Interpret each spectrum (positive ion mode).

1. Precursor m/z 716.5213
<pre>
55.055:0.13 [C4H7+]
57.071:0.29 [C4H9+]
67.055:0.41 [C5H7+]
69.070:0.14 [C5H9+]
71.086:0.19 [C5H11+]
79.055:0.10 [C6H7+]
81.070:0.45 [C6H9+]
82.074:0.02
83.086:0.13 [C6H11+]
85.102:0.10 [C6H13+]
86.097:0.02
91.055:0.05 [C7H7+]
93.070:0.10 [C7H9+]
95.086:0.37 [C7H11+]
97.101:0.05 [C7H13+]
105.070:0.04
107.086:0.04 [C8H11+]
109.101:0.15 [C8H13+]
119.085:0.03
121.101:0.04 [C9H13+]
123.117:0.06 [C9H15+]
133.101:0.03
135.116:0.03
184.073:0.07 [C5H15NO4P+]
263.236:0.02
282.278:0.02
292.298:0.04
306.278:0.04
313.273:0.02
575.502:1.00
576.506:0.35
577.514:0.16
</pre>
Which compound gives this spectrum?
Composition C39H75NO8P+; not identified further. Likely class: Glycerophospholipids. Confidence 1.00. Elutes at 285 s.

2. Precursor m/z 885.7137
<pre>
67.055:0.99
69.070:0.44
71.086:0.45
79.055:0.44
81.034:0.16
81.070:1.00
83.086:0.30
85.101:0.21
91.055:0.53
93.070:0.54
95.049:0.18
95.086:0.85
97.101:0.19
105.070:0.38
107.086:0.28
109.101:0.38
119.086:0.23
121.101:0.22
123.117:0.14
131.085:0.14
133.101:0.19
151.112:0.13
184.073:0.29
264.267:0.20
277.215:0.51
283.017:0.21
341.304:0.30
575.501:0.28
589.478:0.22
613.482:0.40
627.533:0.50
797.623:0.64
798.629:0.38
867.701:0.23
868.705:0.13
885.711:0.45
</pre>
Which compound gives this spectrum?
Fragments with one fitting formula: 133.101 C10H13+, 131.085 C10H11+, 123.117 C9H15+, 121.101 C9H13+, 119.086 C9H11+, 109.101 C8H13+, 107.086 C8H11+, 105.070 C8H9+, 97.101 C7H13+, 95.086 C7H11+, 95.049 C6H7O+, 93.070 C7H9+, 91.055 C7H7+, 85.101 C6H13+, 83.086 C6H11+, 81.070 C6H9+, 81.034 C5H5O+, 79.055 C6H7+, 71.086 C5H11+, 69.070 C5H9+, 67.055 C5H7+. Elutes at 285 s.

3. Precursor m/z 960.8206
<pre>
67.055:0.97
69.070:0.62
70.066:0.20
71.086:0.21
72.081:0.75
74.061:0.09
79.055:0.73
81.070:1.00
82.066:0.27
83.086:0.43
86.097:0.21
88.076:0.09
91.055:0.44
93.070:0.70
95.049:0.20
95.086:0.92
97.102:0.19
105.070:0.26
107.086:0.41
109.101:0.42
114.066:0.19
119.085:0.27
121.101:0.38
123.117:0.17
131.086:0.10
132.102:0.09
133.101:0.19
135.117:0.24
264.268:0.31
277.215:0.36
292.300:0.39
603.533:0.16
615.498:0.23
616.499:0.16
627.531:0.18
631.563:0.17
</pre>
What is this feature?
Fragments with one fitting formula: 135.117 C10H15+, 133.101 C10H13+, 132.102 C6H14NO2+, 131.086 C10H11+, 123.117 C9H15+, 121.101 C9H13+, 119.085 C9H11+, 114.066 C4H8N3O+, 109.101 C8H13+, 107.086 C8H11+, 105.070 C8H9+, 97.102 C7H13+, 95.086 C7H11+, 95.049 C6H7O+, 93.070 C7H9+, 91.055 C7H7+, 88.076 C4H10NO+, 86.097 C5H12N+, 83.086 C6H11+, 82.066 C5H8N+, 81.070 C6H9+, 79.055 C6H7+, 74.061 C3H8NO+, 72.081 C4H10N+, 71.086 C5H11+, 70.066 C4H8N+, 69.070 C5H9+, 67.055 C5H7+. Elutes at 286 s.

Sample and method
MS platform: Q Exactive Plus
Run type: pooled QC
Method: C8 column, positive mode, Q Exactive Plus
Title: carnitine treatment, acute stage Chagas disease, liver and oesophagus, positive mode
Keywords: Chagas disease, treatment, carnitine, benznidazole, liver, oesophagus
